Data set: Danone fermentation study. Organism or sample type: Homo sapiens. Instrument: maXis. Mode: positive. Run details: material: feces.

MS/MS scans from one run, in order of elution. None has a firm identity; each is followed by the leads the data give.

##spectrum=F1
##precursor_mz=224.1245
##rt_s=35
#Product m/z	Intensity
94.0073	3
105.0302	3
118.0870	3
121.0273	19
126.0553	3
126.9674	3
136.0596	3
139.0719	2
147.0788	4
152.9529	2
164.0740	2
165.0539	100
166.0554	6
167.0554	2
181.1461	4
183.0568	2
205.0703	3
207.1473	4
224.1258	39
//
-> Ion formula probably C10H19NNaO3+. Another ion of the same compound would help confirm this.

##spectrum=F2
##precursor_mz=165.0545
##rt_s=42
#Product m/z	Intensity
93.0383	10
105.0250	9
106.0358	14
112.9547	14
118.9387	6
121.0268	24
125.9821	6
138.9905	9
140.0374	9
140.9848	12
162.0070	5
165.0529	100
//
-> Ion formula probably C9H9O3+. A better scan would help confirm this.

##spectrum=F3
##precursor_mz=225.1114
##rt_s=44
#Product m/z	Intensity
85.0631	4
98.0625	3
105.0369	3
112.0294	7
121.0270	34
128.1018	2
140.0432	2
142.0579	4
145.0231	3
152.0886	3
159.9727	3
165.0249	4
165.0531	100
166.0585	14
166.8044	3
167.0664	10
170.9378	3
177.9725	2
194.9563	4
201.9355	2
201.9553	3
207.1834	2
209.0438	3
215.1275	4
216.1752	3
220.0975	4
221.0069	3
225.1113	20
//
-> Tentative formulas, best first: C12H17O4+, score 0.26.
